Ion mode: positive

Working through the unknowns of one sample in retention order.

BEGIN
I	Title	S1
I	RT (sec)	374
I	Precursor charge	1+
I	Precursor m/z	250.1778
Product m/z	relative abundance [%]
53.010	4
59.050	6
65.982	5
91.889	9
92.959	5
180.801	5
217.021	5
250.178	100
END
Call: Composition C13H25NNaO2+; not identified further. Another ion of the same compound would help confirm this.

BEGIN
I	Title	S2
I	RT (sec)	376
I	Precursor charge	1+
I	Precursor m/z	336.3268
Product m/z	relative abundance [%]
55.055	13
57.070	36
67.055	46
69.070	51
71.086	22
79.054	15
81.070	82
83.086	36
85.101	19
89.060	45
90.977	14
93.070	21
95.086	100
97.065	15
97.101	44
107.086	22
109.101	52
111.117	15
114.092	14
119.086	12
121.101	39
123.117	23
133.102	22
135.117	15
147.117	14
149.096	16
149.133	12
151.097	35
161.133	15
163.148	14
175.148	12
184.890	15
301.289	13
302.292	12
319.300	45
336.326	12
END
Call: Neutral losses: NH3 to 319.300, H2O + NH3 to 301.289. Fragment formulas: 95.086 C7H11+, 81.070 C6H9+. A weak lead: FA 22:2 amide, C22H41NO, [M+H]+. Estimated probability 0.60.

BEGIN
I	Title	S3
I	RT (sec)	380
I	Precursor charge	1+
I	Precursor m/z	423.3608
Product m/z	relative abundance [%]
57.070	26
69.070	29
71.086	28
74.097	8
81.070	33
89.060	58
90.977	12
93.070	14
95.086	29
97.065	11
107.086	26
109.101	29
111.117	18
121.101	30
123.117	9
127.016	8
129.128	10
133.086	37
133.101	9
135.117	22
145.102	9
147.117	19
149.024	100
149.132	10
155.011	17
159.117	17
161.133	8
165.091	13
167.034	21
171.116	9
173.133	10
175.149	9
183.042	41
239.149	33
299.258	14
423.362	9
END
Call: Fragments with one fitting formula: 133.086 C6H13O3+, 121.101 C9H13+, 109.101 C8H13+, 89.060 C4H9O2+, 81.070 C6H9+.

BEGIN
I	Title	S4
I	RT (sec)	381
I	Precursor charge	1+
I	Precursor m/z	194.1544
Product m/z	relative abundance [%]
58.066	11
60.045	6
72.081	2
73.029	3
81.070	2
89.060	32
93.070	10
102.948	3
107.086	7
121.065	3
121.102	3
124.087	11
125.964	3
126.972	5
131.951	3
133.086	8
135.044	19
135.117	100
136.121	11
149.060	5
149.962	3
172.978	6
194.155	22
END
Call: Ion formula probably C12H20NO+. This spectrum alone may not be enough to confirm it. Estimated probability 0.73.

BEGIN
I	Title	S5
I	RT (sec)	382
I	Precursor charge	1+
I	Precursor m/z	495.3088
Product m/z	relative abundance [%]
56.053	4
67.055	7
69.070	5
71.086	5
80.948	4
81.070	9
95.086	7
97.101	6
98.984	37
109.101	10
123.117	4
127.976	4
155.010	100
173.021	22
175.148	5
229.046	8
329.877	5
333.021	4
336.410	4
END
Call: Fragment formulas: 173.021 C3H10O6P+, 155.010 C3H8O5P+, 109.101 C8H13+, 98.984 H4O4P+, 95.086 C7H11+, 81.070 C6H9+. Ion C24H48O8P+, likely [M+H]+ of C24H47O8P; structure open. Likely class: Glycerophospholipids. Estimated probability 0.98.

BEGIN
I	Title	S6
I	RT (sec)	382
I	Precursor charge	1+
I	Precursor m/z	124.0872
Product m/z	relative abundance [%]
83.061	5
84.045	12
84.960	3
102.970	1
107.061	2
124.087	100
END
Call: Neutral losses: NH3 to 107.061. Ion formula probably C6H10N3+.

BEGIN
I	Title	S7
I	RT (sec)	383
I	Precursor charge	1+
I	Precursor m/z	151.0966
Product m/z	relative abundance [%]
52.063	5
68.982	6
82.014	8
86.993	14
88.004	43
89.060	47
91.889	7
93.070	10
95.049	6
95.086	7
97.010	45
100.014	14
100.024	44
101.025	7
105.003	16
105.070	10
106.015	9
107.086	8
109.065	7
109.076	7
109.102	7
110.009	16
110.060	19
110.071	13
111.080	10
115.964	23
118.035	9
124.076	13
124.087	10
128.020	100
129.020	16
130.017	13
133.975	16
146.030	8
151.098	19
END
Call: Composition C6H15O4+; not identified further. Some main peaks are unassigned, so the spectrum may be mixed.

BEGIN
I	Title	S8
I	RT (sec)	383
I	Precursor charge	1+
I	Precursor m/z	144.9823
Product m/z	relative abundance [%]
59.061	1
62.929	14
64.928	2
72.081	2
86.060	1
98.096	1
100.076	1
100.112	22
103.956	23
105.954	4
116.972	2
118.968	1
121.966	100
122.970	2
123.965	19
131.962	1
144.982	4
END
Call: Reads as inorganic or metal-containing ion. Estimated probability 0.80.

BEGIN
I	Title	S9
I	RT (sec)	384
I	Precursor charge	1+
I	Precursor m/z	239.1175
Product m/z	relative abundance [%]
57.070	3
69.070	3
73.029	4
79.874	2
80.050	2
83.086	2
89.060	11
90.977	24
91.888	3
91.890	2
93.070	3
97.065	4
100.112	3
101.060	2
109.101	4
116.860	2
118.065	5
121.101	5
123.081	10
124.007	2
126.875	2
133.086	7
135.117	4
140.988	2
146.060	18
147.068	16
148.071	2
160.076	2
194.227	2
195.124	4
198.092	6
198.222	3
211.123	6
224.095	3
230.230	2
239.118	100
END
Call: Neutral losses: CO to 211.123. Ion formula probably C15H15N2O+. This spectrum alone may not be enough to confirm it. Estimated probability 0.83.

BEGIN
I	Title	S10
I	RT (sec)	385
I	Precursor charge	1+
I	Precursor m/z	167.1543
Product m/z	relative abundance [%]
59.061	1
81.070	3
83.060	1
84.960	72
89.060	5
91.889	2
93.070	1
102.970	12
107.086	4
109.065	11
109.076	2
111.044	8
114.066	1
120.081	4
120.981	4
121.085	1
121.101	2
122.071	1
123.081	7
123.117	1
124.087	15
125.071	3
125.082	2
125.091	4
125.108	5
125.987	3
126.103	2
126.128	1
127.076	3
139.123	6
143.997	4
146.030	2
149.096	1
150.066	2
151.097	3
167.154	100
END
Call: Ion formula probably C10H19N2+. This spectrum alone may not be enough to confirm it. Some main peaks are unassigned, so the spectrum may be mixed.

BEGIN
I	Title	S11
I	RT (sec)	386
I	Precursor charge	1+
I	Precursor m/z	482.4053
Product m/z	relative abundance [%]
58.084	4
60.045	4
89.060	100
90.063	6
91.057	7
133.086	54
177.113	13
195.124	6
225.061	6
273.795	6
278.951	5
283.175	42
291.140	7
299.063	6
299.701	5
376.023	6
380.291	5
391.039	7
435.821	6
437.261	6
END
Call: Ion C25H56NO7+, likely [M+NH4]+ of C25H52O7; structure open. Likely class: Organooxygen compounds. This scan alone may not settle the call. Estimated probability 0.84.
Chance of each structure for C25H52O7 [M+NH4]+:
CCCCCCCCCCCCCOCCOCCOCCOCCOCCOCCO: 22%
CCCCCCCCCCCC(C)OCCOCCOCCOCCOCCOCCO (in silico): 6%
something else: 72%

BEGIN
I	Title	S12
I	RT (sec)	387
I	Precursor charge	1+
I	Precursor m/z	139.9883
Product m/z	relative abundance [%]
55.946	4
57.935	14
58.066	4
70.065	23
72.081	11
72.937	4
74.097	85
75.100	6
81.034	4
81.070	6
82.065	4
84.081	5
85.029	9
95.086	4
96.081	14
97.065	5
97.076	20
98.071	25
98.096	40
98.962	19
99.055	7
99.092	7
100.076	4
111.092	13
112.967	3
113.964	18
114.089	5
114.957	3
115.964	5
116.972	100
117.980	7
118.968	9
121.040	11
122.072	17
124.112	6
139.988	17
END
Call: Reads as inorganic or metal-containing ion. Estimated probability 0.80.

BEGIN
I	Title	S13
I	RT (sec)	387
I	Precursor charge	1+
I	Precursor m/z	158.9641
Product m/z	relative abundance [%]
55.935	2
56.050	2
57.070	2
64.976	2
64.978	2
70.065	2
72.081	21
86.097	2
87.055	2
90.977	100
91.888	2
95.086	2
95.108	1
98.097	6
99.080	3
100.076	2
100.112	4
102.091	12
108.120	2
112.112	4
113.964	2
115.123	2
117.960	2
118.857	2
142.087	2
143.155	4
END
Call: No confident match or formula.

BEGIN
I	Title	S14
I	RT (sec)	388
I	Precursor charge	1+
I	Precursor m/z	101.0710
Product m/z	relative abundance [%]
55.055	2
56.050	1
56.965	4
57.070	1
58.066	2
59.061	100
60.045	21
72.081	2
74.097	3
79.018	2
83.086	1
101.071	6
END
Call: Neutral losses: C2H2O to 59.061. Fragment formulas: 60.045 C2H6NO+, 59.061 C2H7N2+. Ion C4H9N2O+, likely [M+H]+ of C4H8N2O; structure open. Estimated probability 0.80.
Chance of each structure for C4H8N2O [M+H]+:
N-(1-aminoethenyl)acetamide, C=C(N)NC(C)=O: 19%
N-(methyliminomethyl)acetamide, CN=CNC(C)=O: 7%
something else: 74%

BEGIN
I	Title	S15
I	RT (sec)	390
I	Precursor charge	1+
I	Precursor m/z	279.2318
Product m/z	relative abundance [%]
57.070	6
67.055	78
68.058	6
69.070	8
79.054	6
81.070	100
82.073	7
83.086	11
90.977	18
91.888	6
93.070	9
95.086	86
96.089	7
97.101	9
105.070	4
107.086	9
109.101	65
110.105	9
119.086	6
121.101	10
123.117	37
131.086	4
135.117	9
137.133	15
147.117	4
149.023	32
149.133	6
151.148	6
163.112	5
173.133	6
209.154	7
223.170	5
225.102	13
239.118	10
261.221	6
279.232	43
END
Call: Fragment formulas: 137.133 C10H17+, 123.117 C9H15+, 109.101 C8H13+, 95.086 C7H11+, 81.070 C6H9+, 67.055 C5H7+. A weak lead: FA 18:2;O, C18H32O3, [M+H-H2O]+. Estimated probability 0.54.

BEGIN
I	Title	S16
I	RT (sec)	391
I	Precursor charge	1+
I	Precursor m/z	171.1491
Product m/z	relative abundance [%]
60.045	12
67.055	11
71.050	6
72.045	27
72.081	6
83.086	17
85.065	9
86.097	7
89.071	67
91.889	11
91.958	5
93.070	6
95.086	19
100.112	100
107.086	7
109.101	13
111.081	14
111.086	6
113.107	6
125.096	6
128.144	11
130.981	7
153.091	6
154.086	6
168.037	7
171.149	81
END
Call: Neutral losses: HNCO to 128.144. Ion C9H19N2O+, likely [M+H]+ of C9H18N2O; structure open. Estimated probability 0.89.
Chance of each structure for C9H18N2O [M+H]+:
3-amino-N-cyclohexylpropanamide, NCCC(=O)NC1CCCCC1: 4%
1-Cyclohexyl-3-ethylurea, CCNC(=O)NC1CCCCC1: 4%
2-amino-N-cyclohexylpropanamide, CC(N)C(=O)NC1CCCCC1: 3%
something else: 89%
